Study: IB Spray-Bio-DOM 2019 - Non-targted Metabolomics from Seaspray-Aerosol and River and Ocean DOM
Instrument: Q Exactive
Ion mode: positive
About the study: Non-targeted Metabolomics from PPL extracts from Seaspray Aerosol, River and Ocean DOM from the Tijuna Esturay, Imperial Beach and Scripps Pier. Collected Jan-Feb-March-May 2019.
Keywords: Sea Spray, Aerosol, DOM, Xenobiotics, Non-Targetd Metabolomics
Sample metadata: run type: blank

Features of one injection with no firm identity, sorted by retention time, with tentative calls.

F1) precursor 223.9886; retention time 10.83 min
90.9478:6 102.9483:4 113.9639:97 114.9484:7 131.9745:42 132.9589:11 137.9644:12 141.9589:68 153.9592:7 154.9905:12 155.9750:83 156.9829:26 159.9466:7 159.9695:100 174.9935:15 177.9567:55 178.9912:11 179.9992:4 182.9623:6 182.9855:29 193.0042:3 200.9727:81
Likely inorganic or metal-containing ion. (p = 0.80)

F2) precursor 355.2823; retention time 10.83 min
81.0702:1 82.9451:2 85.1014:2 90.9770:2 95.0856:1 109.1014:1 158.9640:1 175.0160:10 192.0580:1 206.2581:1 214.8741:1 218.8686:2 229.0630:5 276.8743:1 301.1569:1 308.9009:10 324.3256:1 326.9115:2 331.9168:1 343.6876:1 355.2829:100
Ion formula C19H40NaO4+; adduct and structure open. Another ion of the same compound would help confirm this.

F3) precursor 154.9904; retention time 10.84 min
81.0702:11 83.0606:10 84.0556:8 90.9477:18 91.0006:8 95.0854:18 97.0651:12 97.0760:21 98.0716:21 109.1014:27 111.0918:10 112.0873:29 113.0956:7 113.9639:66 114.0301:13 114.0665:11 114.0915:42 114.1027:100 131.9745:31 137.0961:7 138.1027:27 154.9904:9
No confident formula. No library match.

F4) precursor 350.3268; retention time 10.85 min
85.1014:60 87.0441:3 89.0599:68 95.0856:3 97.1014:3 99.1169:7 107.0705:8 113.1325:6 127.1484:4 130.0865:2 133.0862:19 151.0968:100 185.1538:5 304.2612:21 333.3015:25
Tentatively 2-[2-(2-tridecoxyethoxy)ethoxy]ethanol, CCCCCCCCCCCCCOCCOCCOCCO or a related isomer (C19H40O4, [M+NH4]+). Class: Organooxygen compounds. (p = 0.57).
Ranked candidates for C19H40O4 [M+NH4]+: 2-[2-(2-tridecoxyethoxy)ethoxy]ethanol, CCCCCCCCCCCCCOCCOCCOCCO, p=57%; something else, p=43%
Peaks: 185.1538: C11H21O2+; 151.0968: C6H15O4+; 127.1484: C9H19+; 113.1325: C8H17+; 107.0705: C4H11O3+; 99.1169: C7H15+; 85.1014: C6H13+

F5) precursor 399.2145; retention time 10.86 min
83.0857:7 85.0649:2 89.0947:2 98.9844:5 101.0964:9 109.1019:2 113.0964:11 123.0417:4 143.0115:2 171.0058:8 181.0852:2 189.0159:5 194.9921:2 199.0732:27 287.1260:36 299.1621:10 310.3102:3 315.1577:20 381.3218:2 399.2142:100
Ion formula probably C22H32NaO5+. Another ion of the same compound would help confirm this. (p = 0.51).
Peaks: 399.2142: precursor; 315.1577: C17H24NaO4+ (C5H8O lost); 299.1621: C17H24NaO3+; 287.1260: C15H20NaO4+; 199.0732: C11H12NaO2+; 189.0159: C8H6NaO4+; 181.0852: C10H13O3+; 143.0115: C7H4NaO2+; 123.0417: C5H8NaO2+; 113.0964: C7H13O+; 109.1019: C8H13+; 101.0964: C6H13O+; 85.0649: C5H9O+; 83.0857: C6H11+

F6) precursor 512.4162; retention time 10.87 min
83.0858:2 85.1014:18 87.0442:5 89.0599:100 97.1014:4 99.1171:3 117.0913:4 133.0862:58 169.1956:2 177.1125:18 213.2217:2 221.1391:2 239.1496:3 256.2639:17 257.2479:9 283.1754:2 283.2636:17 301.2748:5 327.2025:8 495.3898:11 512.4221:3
Tentatively Dodecylheptaglycol, CCCCCCCCCCCCOCCOCCOCCOCCOCCOCCOCCO or a related isomer (C26H54O8, [M+NH4]+). (p = 0.70).
Ranked candidates for C26H54O8 [M+NH4]+: Dodecylheptaglycol, CCCCCCCCCCCCOCCOCCOCCOCCOCCOCCOCCO, p=70%; something else, p=30%
Peaks: 512.4221: precursor; 495.3898: C26H55O8+ (NH3 lost); 327.2025: C14H31O8+; 257.2479: C16H33O2+; 256.2639: C16H34NO+; 177.1125: C8H17O4+; 133.0862: C6H13O3+; 117.0913: C6H13O2+; 97.1014: C7H13+; 89.0599: C4H9O2+; 87.0442: C4H7O2+; 85.1014: C6H13+

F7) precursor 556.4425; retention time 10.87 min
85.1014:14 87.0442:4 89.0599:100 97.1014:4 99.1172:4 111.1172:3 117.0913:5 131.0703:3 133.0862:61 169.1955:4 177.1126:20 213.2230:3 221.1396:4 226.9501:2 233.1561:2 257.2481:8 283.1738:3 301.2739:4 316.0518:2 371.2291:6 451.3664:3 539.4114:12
Tentatively Octaethylene glycol monododecyl ether, CCCCCCCCCCCCOCCOCCOCCOCCOCCOCCOCCOCCO or a related isomer (C28H58O9, [M+NH4]+). (p = 0.58).
Ranked candidates for C28H58O9 [M+NH4]+: Octaethylene glycol monododecyl ether, CCCCCCCCCCCCOCCOCCOCCOCCOCCOCCOCCOCCO, p=58%; something else, p=42%
Peaks: 371.2291: C16H35O9+; 301.2739: C18H37O3+; 257.2481: C16H33O2+; 221.1396: C10H21O5+; 177.1126: C8H17O4+; 133.0862: C6H13O3+; 117.0913: C6H13O2+; 97.1014: C7H13+; 89.0599: C4H9O2+; 85.1014: C6H13+

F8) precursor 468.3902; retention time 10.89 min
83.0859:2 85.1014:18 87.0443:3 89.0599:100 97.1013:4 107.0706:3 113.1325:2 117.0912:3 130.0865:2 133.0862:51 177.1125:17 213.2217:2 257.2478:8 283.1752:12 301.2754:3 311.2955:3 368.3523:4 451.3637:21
Ion C24H54NO7+, likely [M+NH4]+ of C24H50O7; structure open. Class: Organooxygen compounds. (p = 0.81).
Ranked candidates for C24H50O7 [M+NH4]+: Hexaethylene glycol monododecyl ether, CCCCCCCCCCCCOCCOCCOCCOCCOCCOCCO, p=38%; CCCCCCCCCCC(C)OCCOCCOCCOCCOCCOCCO (in silico), p=5%; something else, p=57%
Peaks: 451.3637: C24H51O7+ (NH3 lost); 368.3523: C23H46NO2+; 283.1752: C12H27O7+; 257.2478: C16H33O2+; 85.1014: C6H13+

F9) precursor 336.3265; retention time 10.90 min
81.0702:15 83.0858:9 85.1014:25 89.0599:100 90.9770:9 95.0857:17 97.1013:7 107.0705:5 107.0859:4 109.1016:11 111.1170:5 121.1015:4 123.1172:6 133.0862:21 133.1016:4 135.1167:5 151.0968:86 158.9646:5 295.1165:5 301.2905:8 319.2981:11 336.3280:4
Ion formula probably C22H42NO+. This scan alone may not settle the call. Some main peaks are unassigned, so the spectrum may be mixed.

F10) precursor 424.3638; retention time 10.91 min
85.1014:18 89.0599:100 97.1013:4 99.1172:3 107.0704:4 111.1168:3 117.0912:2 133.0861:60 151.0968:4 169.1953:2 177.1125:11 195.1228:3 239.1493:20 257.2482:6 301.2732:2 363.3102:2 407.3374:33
[M+NH4]+ of C22H46O6; probably Laureth-5, CCCCCCCCCCCCOCCOCCOCCOCCOCCO or a near isomer. Class: Organooxygen compounds. (p = 0.82).
Ranked candidates for C22H46O6 [M+NH4]+: Laureth-5, CCCCCCCCCCCCOCCOCCOCCOCCOCCO, p=82%; something else, p=18%
Peaks: 407.3374: C22H47O6+ (NH3 lost); 239.1493: C10H23O6+; 85.1014: C6H13+

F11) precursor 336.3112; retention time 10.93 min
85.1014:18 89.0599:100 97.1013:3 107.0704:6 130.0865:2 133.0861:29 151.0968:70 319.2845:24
[M+NH4]+ of C18H38O4; probably Triethylene Glycol Monododecyl Ether, CCCCCCCCCCCCOCCOCCOCCO or a near isomer. Class: Organooxygen compounds. (p = 0.72).
Ranked candidates for C18H38O4 [M+NH4]+: Triethylene Glycol Monododecyl Ether, CCCCCCCCCCCCOCCOCCOCCO, p=72%; 2-[2-[2-(10-methylundecoxy)ethoxy]ethoxy]ethanol, CC(C)CCCCCCCCCOCCOCCOCCO, p=6%; 2-[2-[2-(3-methylundecoxy)ethoxy]ethoxy]ethanol, CCCCCCCCC(C)CCOCCOCCOCCO, p=5%; 2-[2-[2-(9-methylundecoxy)ethoxy]ethoxy]ethanol, CCC(C)CCCCCCCCOCCOCCOCCO, p=4%; 2-[2-[2-(5-methylundecoxy)ethoxy]ethoxy]ethanol, CCCCCCC(C)CCCCOCCOCCOCCO, p=3%; something else, p=10%
Peaks: 319.2845: C18H39O4+ (NH3 lost); 151.0968: C6H15O4+; 107.0704: C4H11O3+; 85.1014: C6H13+

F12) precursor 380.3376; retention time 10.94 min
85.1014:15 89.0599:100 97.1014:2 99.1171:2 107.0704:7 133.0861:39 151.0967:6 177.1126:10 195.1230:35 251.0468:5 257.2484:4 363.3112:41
[M+NH4]+ of C20H42O5; probably 3,6,9,12-Tetraoxatetracosan-1-ol, CCCCCCCCCCCCOCCOCCOCCOCCO or a near isomer. Class: Organooxygen compounds. (p = 0.83).
Ranked candidates for C20H42O5 [M+NH4]+: 3,6,9,12-Tetraoxatetracosan-1-ol, CCCCCCCCCCCCOCCOCCOCCOCCO, p=83%; 2-[2-[2-[2-(3-methylundecoxy)ethoxy]ethoxy]ethoxy]ethanol, CCCCCCCCC(C)CCOCCOCCOCCOCCO, p=6%; something else, p=11%
Peaks: 363.3112: C20H43O5+ (NH3 lost); 195.1230: C8H19O5+; 151.0967: C6H15O4+; 107.0704: C4H11O3+; 85.1014: C6H13+

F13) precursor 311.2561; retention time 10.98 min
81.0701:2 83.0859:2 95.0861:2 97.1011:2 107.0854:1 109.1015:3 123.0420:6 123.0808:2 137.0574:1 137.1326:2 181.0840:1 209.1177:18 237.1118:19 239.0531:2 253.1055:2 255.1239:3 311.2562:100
Ion formula C17H36NaO3+; adduct and structure open. Another ion of the same compound would help confirm this.

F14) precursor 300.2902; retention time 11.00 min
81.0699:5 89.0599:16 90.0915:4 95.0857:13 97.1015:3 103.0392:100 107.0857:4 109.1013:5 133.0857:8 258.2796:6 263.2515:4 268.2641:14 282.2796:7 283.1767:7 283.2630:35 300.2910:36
Ion formula C18H38NO2+; adduct and structure open.

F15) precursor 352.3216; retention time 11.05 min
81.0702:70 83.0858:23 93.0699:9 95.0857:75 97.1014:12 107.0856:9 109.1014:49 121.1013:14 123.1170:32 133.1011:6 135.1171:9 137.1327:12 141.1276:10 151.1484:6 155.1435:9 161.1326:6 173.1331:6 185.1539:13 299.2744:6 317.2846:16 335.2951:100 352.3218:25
A weak lead: FA 22:3, C22H38O2, [M+NH4]+. (p = 0.55).
Peaks: 352.3218: precursor; 335.2951: C22H39O2+ (NH3 lost); 317.2846: C22H37O+ (H2O + NH3 lost); 299.2744: C22H35+ (2 H2O + NH3 lost); 185.1539: C11H21O2+; 173.1331: C13H17+; 161.1326: C12H17+; 155.1435: C10H19O+; 151.1484: C11H19+; 141.1276: C9H17O+; 137.1327: C10H17+; 135.1171: C10H15+; 133.1011: C10H13+; 123.1170: C9H15+; 121.1013: C9H13+; 109.1014: C8H13+; 107.0856: C8H11+; 97.1014: C7H13+; 95.0857: C7H11+; 93.0699: C7H9+; 83.0858: C6H11+; 81.0702: C6H9+
